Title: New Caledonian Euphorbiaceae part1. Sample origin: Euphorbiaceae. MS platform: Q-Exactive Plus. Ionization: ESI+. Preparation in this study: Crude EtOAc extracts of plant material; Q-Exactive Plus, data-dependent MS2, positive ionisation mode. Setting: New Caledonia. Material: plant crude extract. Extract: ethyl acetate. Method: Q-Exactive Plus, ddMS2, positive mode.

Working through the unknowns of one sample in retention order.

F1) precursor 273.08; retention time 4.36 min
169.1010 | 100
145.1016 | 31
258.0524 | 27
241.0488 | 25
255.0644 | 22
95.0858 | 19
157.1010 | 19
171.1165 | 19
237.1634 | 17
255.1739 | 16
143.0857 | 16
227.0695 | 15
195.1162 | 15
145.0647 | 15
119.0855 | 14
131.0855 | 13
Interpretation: Fragments with one fitting formula: 169.1010 C13H13+, 157.1010 C12H13+, 145.1016 C11H13+, 143.0857 C11H11+, 131.0855 C10H11+, 119.0855 C9H11+, 95.0858 C7H11+. No formula scored well. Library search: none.

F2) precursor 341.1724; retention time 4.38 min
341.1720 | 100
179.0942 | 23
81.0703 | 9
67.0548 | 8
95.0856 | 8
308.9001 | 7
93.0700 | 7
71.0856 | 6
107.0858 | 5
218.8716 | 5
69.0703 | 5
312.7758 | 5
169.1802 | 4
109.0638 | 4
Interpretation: Fragments with one fitting formula: 107.0858 C8H11+, 95.0856 C7H11+, 93.0700 C7H9+, 81.0703 C6H9+, 71.0856 C5H11+, 69.0703 C5H9+, 67.0548 C5H7+. No formula scored well. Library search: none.

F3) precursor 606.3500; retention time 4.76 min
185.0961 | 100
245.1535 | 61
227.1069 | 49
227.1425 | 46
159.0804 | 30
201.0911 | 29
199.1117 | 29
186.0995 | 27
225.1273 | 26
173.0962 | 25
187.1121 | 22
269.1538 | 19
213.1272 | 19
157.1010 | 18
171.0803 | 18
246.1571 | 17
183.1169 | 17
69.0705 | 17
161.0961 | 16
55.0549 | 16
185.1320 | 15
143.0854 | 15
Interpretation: Fragments with one fitting formula: 157.1010 C12H13+, 143.0854 C11H11+, 69.0705 C5H9+, 55.0549 C4H7+. No formula scored well. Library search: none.

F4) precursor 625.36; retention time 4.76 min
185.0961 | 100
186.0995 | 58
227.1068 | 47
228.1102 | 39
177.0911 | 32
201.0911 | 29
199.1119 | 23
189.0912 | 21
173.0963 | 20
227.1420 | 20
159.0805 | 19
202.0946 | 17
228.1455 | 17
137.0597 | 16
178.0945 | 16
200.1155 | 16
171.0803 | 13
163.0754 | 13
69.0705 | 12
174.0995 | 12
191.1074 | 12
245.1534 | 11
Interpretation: Fragments with one fitting formula: 69.0705 C5H9+. No formula scored well. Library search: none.

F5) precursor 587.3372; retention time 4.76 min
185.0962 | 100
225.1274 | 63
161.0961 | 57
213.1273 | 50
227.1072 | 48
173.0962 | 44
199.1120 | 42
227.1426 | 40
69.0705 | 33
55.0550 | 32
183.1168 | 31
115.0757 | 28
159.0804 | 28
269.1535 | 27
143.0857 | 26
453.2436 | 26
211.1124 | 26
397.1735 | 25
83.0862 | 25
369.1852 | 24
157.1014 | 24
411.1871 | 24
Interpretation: Fragments with one fitting formula: 157.1014 C12H13+, 143.0857 C11H11+, 115.0757 C6H11O2+, 83.0862 C6H11+, 69.0705 C5H9+. No formula scored well. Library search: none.

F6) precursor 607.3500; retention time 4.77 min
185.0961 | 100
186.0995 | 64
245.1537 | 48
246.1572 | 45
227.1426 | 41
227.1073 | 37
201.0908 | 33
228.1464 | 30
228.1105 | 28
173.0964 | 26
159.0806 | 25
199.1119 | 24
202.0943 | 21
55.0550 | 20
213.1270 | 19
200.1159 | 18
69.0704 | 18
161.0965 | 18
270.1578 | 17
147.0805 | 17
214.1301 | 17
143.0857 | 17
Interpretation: Fragments with one fitting formula: 143.0857 C11H11+, 69.0704 C5H9+. No formula scored well. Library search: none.

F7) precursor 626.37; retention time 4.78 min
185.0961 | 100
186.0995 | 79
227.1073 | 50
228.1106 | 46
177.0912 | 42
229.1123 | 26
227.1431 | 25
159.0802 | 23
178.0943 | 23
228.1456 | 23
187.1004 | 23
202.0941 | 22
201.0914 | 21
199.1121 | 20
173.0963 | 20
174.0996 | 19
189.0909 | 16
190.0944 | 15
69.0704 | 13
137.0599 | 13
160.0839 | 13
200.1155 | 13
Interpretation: Fragments with one fitting formula: 69.0704 C5H9+. No formula scored well. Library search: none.

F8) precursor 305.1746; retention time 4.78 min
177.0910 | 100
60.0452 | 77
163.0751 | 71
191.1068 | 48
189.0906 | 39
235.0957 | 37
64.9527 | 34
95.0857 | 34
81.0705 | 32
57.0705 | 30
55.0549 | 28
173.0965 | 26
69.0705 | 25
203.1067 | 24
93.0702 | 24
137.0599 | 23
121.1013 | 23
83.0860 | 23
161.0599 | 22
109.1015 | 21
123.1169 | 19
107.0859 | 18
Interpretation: Fragments with one fitting formula: 123.1169 C9H15+, 109.1015 C8H13+, 107.0859 C8H11+, 95.0857 C7H11+, 93.0702 C7H9+, 83.0860 C6H11+, 81.0705 C6H9+, 69.0705 C5H9+, 57.0705 C4H9+, 55.0549 C4H7+. No formula scored well. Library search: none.

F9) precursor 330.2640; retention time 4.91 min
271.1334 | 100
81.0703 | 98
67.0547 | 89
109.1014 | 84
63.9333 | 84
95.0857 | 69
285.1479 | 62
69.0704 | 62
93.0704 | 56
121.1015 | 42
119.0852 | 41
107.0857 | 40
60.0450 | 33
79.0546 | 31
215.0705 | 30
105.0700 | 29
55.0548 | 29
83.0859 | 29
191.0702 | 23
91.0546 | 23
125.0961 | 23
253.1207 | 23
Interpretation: Fragments with one fitting formula: 125.0961 C8H13O+, 119.0852 C9H11+, 109.1014 C8H13+, 107.0857 C8H11+, 105.0700 C8H9+, 95.0857 C7H11+, 93.0704 C7H9+, 91.0546 C7H7+, 83.0859 C6H11+, 81.0703 C6H9+, 79.0546 C6H7+, 69.0704 C5H9+, 67.0547 C5H7+, 60.0450 C2H6NO+, 55.0548 C4H7+. Possible markers: 91.0546 (benzyl or tropylium). No formula scored well. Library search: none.

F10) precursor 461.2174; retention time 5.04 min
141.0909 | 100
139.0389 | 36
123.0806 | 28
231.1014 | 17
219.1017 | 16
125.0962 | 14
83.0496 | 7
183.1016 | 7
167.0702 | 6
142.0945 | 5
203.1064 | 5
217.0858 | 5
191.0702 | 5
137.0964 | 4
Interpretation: Fragments with one fitting formula: 141.0909 C8H13O2+, 139.0389 C7H7O3+, 125.0962 C8H13O+, 123.0806 C8H11O+, 83.0496 C5H7O+. No formula scored well. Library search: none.

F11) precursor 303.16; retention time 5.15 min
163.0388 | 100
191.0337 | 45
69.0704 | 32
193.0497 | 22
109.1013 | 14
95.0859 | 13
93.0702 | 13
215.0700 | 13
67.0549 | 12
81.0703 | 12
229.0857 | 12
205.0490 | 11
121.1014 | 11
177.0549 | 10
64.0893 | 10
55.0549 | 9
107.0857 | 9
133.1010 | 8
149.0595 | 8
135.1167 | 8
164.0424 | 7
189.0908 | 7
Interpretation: Fragments with one fitting formula: 135.1167 C10H15+, 109.1013 C8H13+, 107.0857 C8H11+, 95.0859 C7H11+, 93.0702 C7H9+, 81.0703 C6H9+, 69.0704 C5H9+, 67.0549 C5H7+, 55.0549 C4H7+. No formula scored well. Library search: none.

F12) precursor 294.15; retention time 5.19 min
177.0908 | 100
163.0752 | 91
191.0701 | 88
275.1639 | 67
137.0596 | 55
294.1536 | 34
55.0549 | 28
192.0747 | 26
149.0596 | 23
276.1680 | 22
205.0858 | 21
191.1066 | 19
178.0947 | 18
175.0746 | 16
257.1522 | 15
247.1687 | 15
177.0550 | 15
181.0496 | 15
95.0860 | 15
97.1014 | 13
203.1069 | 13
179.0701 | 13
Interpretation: Fragments with one fitting formula: 97.1014 C7H13+, 95.0860 C7H11+, 55.0549 C4H7+. No formula scored well. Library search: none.

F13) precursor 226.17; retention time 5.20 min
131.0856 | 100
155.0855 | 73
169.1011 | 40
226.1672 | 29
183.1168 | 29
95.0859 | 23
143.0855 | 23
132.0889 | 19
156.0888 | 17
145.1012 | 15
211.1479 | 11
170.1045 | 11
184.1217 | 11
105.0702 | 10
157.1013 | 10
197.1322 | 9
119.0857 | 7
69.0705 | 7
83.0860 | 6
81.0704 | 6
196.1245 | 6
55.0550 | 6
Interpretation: Fragments with one fitting formula: 169.1011 C13H13+, 157.1013 C12H13+, 155.0855 C12H11+. No formula scored well. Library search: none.

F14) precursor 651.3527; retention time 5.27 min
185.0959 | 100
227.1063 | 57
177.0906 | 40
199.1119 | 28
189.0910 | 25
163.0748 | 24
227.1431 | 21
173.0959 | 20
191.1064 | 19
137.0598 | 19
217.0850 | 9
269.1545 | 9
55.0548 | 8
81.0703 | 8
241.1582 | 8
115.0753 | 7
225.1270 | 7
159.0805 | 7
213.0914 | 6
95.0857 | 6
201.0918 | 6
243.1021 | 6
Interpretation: Fragments with one fitting formula: 115.0753 C6H11O2+, 95.0857 C7H11+, 81.0703 C6H9+, 55.0548 C4H7+. No formula scored well. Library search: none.

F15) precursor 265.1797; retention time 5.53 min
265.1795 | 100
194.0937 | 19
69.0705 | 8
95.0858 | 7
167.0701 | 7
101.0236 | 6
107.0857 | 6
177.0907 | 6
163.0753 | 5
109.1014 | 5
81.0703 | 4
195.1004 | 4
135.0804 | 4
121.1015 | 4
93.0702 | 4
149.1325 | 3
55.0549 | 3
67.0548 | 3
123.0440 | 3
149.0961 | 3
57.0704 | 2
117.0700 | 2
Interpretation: Fragments with one fitting formula: 149.1325 C11H17+, 149.0961 C10H13O+, 135.0804 C9H11O+, 123.0440 C7H7O2+, 117.0700 C9H9+, 109.1014 C8H13+, 107.0857 C8H11+, 101.0236 C4H5O3+, 95.0858 C7H11+, 93.0702 C7H9+, 81.0703 C6H9+, 69.0705 C5H9+, 67.0548 C5H7+, 57.0704 C4H9+, 55.0549 C4H7+. No formula scored well. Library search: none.

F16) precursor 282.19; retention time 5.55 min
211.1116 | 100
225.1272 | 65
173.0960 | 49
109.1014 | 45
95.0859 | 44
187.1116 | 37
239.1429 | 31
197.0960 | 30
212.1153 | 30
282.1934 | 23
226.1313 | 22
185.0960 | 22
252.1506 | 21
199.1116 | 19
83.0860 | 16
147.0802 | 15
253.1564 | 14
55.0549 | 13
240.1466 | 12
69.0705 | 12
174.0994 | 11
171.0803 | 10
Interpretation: Fragments with one fitting formula: 109.1014 C8H13+, 95.0859 C7H11+, 83.0860 C6H11+, 69.0705 C5H9+, 55.0549 C4H7+. No formula scored well. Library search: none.

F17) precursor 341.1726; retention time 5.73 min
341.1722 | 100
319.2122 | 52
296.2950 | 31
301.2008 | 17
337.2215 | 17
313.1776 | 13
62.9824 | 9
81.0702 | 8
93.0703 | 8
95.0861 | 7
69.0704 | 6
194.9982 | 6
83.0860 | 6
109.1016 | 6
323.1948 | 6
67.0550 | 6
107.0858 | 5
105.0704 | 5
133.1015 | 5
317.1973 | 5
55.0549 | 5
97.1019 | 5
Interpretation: Fragments with one fitting formula: 109.1016 C8H13+, 107.0858 C8H11+, 105.0704 C8H9+, 97.1019 C7H13+, 95.0861 C7H11+, 93.0703 C7H9+, 83.0860 C6H11+, 81.0702 C6H9+, 69.0704 C5H9+, 55.0549 C4H7+. No formula scored well. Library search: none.

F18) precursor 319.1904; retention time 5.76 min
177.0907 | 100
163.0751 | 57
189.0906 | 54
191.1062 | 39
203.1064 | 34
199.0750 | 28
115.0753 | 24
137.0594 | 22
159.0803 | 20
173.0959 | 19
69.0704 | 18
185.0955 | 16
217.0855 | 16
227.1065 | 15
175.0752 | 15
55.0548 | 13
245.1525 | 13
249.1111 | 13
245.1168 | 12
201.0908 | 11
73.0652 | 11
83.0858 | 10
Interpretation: Fragments with one fitting formula: 115.0753 C6H11O2+, 83.0858 C6H11+, 73.0652 C4H9O+, 69.0704 C5H9+, 55.0548 C4H7+. No formula scored well. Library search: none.

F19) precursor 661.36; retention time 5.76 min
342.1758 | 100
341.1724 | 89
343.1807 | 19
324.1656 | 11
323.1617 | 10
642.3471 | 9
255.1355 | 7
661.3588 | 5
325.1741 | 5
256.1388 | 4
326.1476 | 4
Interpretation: No formula scored well. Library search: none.

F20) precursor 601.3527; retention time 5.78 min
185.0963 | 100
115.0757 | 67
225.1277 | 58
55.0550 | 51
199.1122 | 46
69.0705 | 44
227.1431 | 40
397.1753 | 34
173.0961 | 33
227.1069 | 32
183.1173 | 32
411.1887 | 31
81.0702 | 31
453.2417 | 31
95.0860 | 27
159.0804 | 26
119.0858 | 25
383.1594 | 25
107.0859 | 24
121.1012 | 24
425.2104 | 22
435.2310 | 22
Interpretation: Fragments with one fitting formula: 119.0858 C9H11+, 115.0757 C6H11O2+, 107.0859 C8H11+, 95.0860 C7H11+, 81.0702 C6H9+, 69.0705 C5H9+. No formula scored well. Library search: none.

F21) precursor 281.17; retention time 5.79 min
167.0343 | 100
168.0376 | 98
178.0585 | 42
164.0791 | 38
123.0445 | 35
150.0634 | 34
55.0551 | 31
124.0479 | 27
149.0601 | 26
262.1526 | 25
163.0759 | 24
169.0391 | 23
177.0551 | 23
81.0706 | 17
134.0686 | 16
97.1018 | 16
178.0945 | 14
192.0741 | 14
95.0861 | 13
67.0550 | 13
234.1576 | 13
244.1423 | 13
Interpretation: Fragments with one fitting formula: 97.1018 C7H13+, 95.0861 C7H11+, 81.0706 C6H9+. No formula scored well. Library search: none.

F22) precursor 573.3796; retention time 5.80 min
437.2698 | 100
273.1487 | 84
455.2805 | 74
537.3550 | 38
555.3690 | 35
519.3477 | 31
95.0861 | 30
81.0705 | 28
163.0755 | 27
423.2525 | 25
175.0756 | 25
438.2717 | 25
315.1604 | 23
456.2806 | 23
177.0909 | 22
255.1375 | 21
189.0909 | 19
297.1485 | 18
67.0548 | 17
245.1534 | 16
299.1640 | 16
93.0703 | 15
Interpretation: Fragments with one fitting formula: 95.0861 C7H11+, 93.0703 C7H9+, 81.0705 C6H9+, 67.0548 C5H7+. No formula scored well. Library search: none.
